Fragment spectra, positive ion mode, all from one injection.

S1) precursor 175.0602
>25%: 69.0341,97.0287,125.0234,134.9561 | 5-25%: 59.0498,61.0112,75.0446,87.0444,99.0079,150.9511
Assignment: Low-mass fragments fit 99.0079 C4H3O3+, 97.0287 C5H5O2+, 87.0444 C4H7O2+, 69.0341 C4H5O+, 59.0498 C3H7O+. Formula: undetermined. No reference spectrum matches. Elutes at 0.9 min.

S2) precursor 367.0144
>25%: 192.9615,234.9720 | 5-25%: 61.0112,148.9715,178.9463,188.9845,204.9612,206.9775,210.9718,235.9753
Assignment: Reads as inorganic or metal-containing ion. Confidence 0.65. Elutes at 0.9 min.

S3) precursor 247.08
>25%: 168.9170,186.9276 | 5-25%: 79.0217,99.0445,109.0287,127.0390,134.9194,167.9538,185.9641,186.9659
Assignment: Low-mass fragments fit 127.0390 C6H7O3+, 109.0287 C6H5O2+, 99.0445 C5H7O2+. Formula: undetermined. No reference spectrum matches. Elutes at 1.0 min.

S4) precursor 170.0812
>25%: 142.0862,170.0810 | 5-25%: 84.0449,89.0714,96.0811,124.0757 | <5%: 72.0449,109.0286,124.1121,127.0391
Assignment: Low-mass fragments fit 142.0862 C7H12NO2+, 124.0757 C7H10NO+, 96.0811 C6H10N+, 89.0714 C3H9N2O+, 84.0449 C4H6NO+. Commonly read as 84.0449 (glutamate or glutamine fragment), though other structures fit. Formula: undetermined. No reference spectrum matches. Elutes at 1.0 min.

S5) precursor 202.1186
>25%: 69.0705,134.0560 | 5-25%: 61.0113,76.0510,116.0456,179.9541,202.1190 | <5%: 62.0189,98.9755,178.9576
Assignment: Low-mass fragments fit 69.0705 C5H9+. Formula: undetermined. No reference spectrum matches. Elutes at 1.0 min.

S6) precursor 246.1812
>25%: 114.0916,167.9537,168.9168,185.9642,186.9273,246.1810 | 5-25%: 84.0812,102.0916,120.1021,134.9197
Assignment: Low-mass fragments fit 120.1021 C5H14NO2+, 114.0916 C6H12NO+, 102.0916 C5H12NO+, 84.0812 C5H10N+. Commonly read as 84.0812 (lysine or pipecolate immonium), though other structures fit. Formula: undetermined. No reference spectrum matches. Elutes at 1.0 min.

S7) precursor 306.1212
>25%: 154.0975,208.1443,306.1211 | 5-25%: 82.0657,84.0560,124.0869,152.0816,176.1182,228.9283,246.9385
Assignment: Low-mass fragments fit 154.0975 C7H12N3O+, 152.0816 C7H10N3O+, 124.0869 C6H10N3+, 84.0560 C3H6N3+, 82.0657 C5H8N+. Formula: undetermined. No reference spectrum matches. Elutes at 1.1 min.

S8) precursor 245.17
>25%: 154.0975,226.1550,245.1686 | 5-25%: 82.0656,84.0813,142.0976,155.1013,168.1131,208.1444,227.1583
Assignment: Low-mass fragments fit 84.0813 C5H10N+, 82.0656 C5H8N+. Formula: undetermined. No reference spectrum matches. Elutes at 1.1 min.

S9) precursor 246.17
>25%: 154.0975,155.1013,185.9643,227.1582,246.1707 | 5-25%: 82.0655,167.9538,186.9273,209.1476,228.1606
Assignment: Low-mass fragments fit 82.0655 C5H8N+. Formula: undetermined. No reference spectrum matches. Elutes at 1.1 min.

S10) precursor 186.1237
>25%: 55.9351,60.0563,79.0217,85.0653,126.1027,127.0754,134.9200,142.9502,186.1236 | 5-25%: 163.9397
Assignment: Low-mass fragments fit 127.0754 C7H11O2+, 126.1027 C6H12N3+, 85.0653 C5H9O+. Formula: undetermined. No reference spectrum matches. Elutes at 1.1 min.

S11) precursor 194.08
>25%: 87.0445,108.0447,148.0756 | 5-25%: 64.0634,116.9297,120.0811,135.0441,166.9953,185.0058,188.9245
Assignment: Low-mass fragments fit 120.0811 C8H10N+, 108.0447 C6H6NO+, 87.0445 C4H7O2+. Commonly read as 120.0811 (phenylalanine immonium), though other structures fit. Formula: undetermined. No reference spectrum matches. Elutes at 1.1 min.

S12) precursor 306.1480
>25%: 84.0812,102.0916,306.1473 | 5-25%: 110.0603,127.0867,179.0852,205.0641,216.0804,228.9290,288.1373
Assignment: Low-mass fragments fit 127.0867 C6H11N2O+, 110.0603 C6H8NO+, 102.0916 C5H12NO+, 84.0812 C5H10N+. Commonly read as 84.0812 (lysine or pipecolate immonium), though other structures fit. Formula: undetermined. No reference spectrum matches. Elutes at 1.3 min.

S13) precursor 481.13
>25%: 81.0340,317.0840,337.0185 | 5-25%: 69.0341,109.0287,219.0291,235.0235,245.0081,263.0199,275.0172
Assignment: Low-mass fragments fit 109.0287 C6H5O2+, 81.0340 C5H5O+, 69.0341 C4H5O+. Formula: undetermined. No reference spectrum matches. Elutes at 1.3 min.

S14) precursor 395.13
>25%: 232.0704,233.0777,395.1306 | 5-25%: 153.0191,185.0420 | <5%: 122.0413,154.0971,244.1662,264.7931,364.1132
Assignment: Formula: undetermined. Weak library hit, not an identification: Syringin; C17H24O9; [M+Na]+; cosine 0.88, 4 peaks. Elutes at 1.3 min.

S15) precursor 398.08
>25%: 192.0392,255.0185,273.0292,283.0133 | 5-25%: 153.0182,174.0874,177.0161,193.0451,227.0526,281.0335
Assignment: Low-mass fragments fit 174.0874 C6H12N3O3+. Formula: undetermined. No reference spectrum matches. Elutes at 1.4 min.

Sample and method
Species: Euphorbiaceae
Acquired on: Q-Exactive Plus
Preparation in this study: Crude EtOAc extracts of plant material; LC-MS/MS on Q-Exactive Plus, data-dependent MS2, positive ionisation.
Extract: ethyl acetate
Material: plant crude extract
Setting: New Caledonia
Method: Q-Exactive Plus, ddMS2, positive mode
Data set: New Caledonian Euphorbiaceae part2
